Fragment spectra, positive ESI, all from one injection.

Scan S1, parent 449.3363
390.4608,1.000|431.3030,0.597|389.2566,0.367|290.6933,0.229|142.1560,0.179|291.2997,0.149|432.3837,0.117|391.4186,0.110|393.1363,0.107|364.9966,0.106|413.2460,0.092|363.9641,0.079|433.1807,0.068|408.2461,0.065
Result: Composition C26H45N2O4+; not identified further. A better scan would help confirm this. Eluted at 807 s.

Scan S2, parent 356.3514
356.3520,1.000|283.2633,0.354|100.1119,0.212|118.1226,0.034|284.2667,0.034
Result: [M+H]+ of C22H45NO2; probably 2-(diethylamino)ethyl hexadecanoate, CCCCCCCCCCCCCCCC(=O)OCCN(CC)CC or a near isomer. Likely class: Fatty Acyls. Confidence 0.75. Eluted at 819 s.
Possible structures for C22H45NO2 [M+H]+ (probability): 75% 2-(diethylamino)ethyl hexadecanoate, CCCCCCCCCCCCCCCC(=O)OCCN(CC)CC; 25% other
Fragment ions: 100.1119 C6H14N+; 118.1226 C6H16NO+; 283.2633 C18H35O2+; 356.3520 precursor

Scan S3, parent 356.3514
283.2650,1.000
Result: Tentative composition C22H46NO2+. Eluted at 820 s.

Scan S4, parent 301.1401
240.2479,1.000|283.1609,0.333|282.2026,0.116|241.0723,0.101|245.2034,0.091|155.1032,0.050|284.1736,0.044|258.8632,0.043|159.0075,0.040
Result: Composition C16H22NaO4+; not identified further. Another ion of the same compound would help confirm this. Eluted at 824 s.

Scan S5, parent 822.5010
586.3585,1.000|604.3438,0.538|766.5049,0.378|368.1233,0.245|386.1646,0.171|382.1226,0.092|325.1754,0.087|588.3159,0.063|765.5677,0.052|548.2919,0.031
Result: C48H69N3NaO7+; most likely C48H69N3O7 as [M+Na]+. No structure assigned. A better scan would help confirm this. Confidence 0.83. Eluted at 828 s.
Possible structures for C48H69N3O7 [M+Na]+ (probability): 5% CC(C)(C)c1cc(Cn2c(=O)n(Cc3cc(C(C)(C)C)c(O)c(C(C)(C)C)c3)c(=O)n(Cc3cc(C(C)(C)C)c(O)c(C(C)(C)CO)c3)c2=O)cc(C(C)(C)C)c1O (in silico); 3% CC(C)(C)c1cc(Cn2c(=O)n(Cc3cc(C(C)(C)C)c(O)c(C(C)(C)C)c3)c(=O)n(C(O)c3cc(C(C)(C)C)c(O)c(C(C)(C)C)c3)c2=O)cc(C(C)(C)C)c1O (in silico); 3% CC(C)(C)c1cc(Cn2c(=O)n(Cc3cc(C(C)(C)C)c(O)c(C(C)(C)C)c3)c(=O)n(Cc3cc(C(C)(C)C)c(O)c(C(C)(C)C)c3O)c2=O)cc(C(C)(C)C)c1O (in silico); 89% other
Fragment ions: 325.1754 C16H25N2O5+; 368.1233 C19H18N3O5+; 382.1226 C28H16NO+; 386.1646 C27H20N3+; 586.3585 C31H51N2NaO7+•

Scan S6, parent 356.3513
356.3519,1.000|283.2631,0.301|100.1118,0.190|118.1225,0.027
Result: [M+H]+ of C22H45NO2; probably 2-(diethylamino)ethyl hexadecanoate, CCCCCCCCCCCCCCCC(=O)OCCN(CC)CC or a near isomer. Likely class: Fatty Acyls. Confidence 0.75. Eluted at 831 s.
Possible structures for C22H45NO2 [M+H]+ (probability): 75% 2-(diethylamino)ethyl hexadecanoate, CCCCCCCCCCCCCCCC(=O)OCCN(CC)CC; 25% other
Fragment ions: 100.1118 C6H14N+; 118.1225 C6H16NO+; 283.2631 C18H35O2+; 356.3519 precursor

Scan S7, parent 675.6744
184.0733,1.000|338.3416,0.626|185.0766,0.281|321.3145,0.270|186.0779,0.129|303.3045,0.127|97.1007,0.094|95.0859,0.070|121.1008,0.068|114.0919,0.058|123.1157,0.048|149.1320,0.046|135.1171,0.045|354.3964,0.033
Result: The ion at 338.3416 would be the monomer if this is a proton-bound dimer. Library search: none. Formula: undetermined. Fragments with one fitting formula: 121.1008 C9H13+, 97.1007 C7H13+, 95.0859 C7H11+. Eluted at 831 s.

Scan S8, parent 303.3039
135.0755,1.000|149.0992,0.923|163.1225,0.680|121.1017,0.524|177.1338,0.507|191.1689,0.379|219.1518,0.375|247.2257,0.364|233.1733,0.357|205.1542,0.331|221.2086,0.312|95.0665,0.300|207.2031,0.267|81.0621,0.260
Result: Composition C22H39+; not identified further. A better scan would help confirm this. Much of the strong signal is not assigned to this ion. Eluted at 835 s.

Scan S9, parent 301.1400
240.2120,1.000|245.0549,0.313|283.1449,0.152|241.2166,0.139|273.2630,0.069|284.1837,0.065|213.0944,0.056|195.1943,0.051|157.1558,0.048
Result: Tentative composition C16H22NaO4+. Another ion of the same compound would help confirm this. Eluted at 837 s.

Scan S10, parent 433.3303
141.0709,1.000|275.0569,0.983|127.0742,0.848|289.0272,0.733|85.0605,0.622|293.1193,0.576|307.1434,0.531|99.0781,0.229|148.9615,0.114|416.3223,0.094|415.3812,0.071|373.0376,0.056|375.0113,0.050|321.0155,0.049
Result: Tentative composition C27H45O4+. A better scan would help confirm this. Much of the strong signal is not assigned to this ion. Eluted at 842 s.

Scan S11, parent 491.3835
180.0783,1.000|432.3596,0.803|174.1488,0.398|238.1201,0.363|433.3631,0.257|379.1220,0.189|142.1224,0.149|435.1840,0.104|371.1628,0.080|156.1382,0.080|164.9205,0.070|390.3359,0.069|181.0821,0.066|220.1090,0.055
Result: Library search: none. Tentative formulas, best first: C29H51N2O4+ (60% of fragment height). Fragments with one fitting formula: 174.1488 C9H20NO2+, 156.1382 C9H18NO+, 142.1224 C8H16NO+. Eluted at 854 s.

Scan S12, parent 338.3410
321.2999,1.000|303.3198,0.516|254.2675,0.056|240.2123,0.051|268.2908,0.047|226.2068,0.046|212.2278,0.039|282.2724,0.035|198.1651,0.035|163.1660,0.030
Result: Tentative composition C22H44NO+. A better scan would help confirm this. Eluted at 859 s.

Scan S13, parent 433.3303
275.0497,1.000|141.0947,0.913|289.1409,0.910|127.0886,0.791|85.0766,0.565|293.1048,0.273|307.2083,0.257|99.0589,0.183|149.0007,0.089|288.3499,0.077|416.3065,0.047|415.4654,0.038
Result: Tentative composition C27H45O4+. A better scan would help confirm this. Much of the strong signal is not assigned to this ion. Eluted at 861 s.

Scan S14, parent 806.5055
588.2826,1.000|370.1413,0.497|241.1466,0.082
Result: C48H69N3NaO6+; most likely C48H69N3O6 as [M+Na]+. No structure assigned. Likely class: Benzene and substituted derivatives. A better scan would help confirm this. Confidence 0.75. Eluted at 863 s.
Possible structures for C48H69N3O6 [M+Na]+ (probability): 30% Irganox 3114, CC(C)(C)c1cc(Cn2c(=O)n(Cc3cc(C(C)(C)C)c(O)c(C(C)(C)C)c3)c(=O)n(Cc3cc(C(C)(C)C)c(O)c(C(C)(C)C)c3)c2=O)cc(C(C)(C)C)c1O; 70% other
Fragment ions: 370.1413 C22H21NNaO3+

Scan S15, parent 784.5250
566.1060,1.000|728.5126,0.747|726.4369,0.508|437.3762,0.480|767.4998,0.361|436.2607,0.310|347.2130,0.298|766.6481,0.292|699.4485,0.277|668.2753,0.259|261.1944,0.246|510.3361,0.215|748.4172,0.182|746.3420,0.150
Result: Tentative composition C48H70N3O6+. Another ion of the same compound would help confirm this. Eluted at 865 s.

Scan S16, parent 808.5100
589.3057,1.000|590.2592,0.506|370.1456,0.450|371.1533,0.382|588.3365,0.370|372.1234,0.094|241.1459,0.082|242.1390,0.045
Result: Tentative composition C48H69N3NaO6+. The selected precursor is its M+2 isotope peak. Eluted at 866 s.

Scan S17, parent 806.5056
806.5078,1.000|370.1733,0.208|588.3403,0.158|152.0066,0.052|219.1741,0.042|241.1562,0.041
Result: [M+Na]+ of C48H69N3O6; a weak lead is CC(C)Cc1cc(Cn2c(=O)n(Cc3cc(CC(C)C)c(O)c(C(C)(C)C)c3)c(=O)n(Cc3cc(CC(C)C)c(O)c(C(C)(C)C)c3)c2=O)cc(C(C)(C)C)c1O or something close to it. Likely class: Benzene and substituted derivatives. Confidence 0.51. Eluted at 873 s.
Possible structures for C48H69N3O6 [M+Na]+ (probability): 30% Irganox 3114, CC(C)(C)c1cc(Cn2c(=O)n(Cc3cc(C(C)(C)C)c(O)c(C(C)(C)C)c3)c(=O)n(Cc3cc(C(C)(C)C)c(O)c(C(C)(C)C)c3)c2=O)cc(C(C)(C)C)c1O; 3% CC(C)Cc1cc(Cn2c(=O)n(Cc3cc(CC(C)C)c(O)c(C(C)(C)C)c3)c(=O)n(Cc3cc(CC(C)C)c(O)c(C(C)(C)C)c3)c2=O)cc(C(C)(C)C)c1O; 67% other
Fragment ions: 152.0066 C3H3N3NaO3+; 219.1741 C15H23O+; 241.1562 C15H22NaO+; 370.1733 C18H25N3NaO4+; 588.3403 C33H47N3NaO5+; 806.5078 precursor

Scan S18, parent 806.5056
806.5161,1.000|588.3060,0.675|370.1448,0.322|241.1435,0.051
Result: C48H69N3NaO6+; most likely C48H69N3O6 as [M+Na]+. No structure assigned. Likely class: Benzene and substituted derivatives. A better scan would help confirm this. Confidence 0.75. Eluted at 873 s.
Possible structures for C48H69N3O6 [M+Na]+ (probability): 30% Irganox 3114, CC(C)(C)c1cc(Cn2c(=O)n(Cc3cc(C(C)(C)C)c(O)c(C(C)(C)C)c3)c(=O)n(Cc3cc(C(C)(C)C)c(O)c(C(C)(C)C)c3)c2=O)cc(C(C)(C)C)c1O; 70% other
Fragment ions: 241.1435 C13H21O4+; 806.5161 precursor

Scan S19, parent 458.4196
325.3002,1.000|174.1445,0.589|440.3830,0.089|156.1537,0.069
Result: Composition C27H56NO4+; not identified further. A better scan would help confirm this. Eluted at 876 s.

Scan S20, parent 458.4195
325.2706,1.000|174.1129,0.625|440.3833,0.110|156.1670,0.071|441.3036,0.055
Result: Tentative composition C27H56NO4+. A better scan would help confirm this. Eluted at 885 s.

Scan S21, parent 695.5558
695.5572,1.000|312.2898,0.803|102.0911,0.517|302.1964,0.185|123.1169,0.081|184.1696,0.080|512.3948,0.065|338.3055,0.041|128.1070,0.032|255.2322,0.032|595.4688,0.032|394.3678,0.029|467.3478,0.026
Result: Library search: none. Tentative formulas, best first: C40H75N2O7+ (97% of fragment height). Fragments with one fitting formula: 123.1169 C9H15+, 102.0911 C5H12NO+. Eluted at 885 s.

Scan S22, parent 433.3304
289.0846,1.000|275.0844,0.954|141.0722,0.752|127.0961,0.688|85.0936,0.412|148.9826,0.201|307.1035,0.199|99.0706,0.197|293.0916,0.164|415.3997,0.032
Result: Tentative composition C27H45O4+. A better scan would help confirm this. Much of the strong signal is not assigned to this ion. Eluted at 889 s.

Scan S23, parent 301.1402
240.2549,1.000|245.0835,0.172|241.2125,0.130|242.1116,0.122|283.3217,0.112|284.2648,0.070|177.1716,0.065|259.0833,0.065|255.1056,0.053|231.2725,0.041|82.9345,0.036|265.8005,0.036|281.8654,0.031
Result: Composition C16H22NaO4+; not identified further. Another ion of the same compound would help confirm this. Eluted at 889 s.

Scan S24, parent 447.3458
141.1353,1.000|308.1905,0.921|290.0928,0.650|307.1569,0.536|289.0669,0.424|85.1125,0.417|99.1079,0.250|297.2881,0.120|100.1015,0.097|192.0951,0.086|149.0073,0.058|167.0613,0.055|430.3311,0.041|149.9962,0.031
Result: Tentative composition C28H47O4+. A better scan would help confirm this. Much of the strong signal is not assigned to this ion. Eluted at 892 s.

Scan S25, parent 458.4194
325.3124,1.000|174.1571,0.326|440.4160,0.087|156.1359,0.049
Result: Tentative composition C27H56NO4+. A better scan would help confirm this. Eluted at 895 s.

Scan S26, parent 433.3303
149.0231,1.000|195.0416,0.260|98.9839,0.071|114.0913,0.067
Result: Tentative composition C27H45O4+. Likely class: Benzene and substituted derivatives. Confidence 0.63. Eluted at 898 s.
Fragment ions: 149.0231 C8H5O3+

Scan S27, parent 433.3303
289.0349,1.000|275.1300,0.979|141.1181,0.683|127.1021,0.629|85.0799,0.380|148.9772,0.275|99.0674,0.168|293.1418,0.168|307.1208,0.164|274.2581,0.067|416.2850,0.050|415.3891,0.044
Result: Tentative composition C27H45O4+. A better scan would help confirm this. Much of the strong signal is not assigned to this ion. Eluted at 899 s.

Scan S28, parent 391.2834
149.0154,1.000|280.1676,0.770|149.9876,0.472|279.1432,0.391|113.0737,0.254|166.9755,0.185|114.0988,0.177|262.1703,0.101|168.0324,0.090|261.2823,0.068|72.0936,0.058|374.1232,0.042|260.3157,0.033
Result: Composition C24H39O4+; not identified further. A better scan would help confirm this. Much of the strong signal is not assigned to this ion. Eluted at 900 s.

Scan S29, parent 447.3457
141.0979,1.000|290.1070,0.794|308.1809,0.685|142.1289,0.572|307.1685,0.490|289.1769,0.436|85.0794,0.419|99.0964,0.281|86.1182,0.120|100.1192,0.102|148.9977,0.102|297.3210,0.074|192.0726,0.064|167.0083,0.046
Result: Tentative composition C28H47O4+. A better scan would help confirm this. Much of the strong signal is not assigned to this ion. Eluted at 902 s.

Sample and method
Organism: Homo sapiens
Mass spectrometer: LTQ Velos ETD
Sample: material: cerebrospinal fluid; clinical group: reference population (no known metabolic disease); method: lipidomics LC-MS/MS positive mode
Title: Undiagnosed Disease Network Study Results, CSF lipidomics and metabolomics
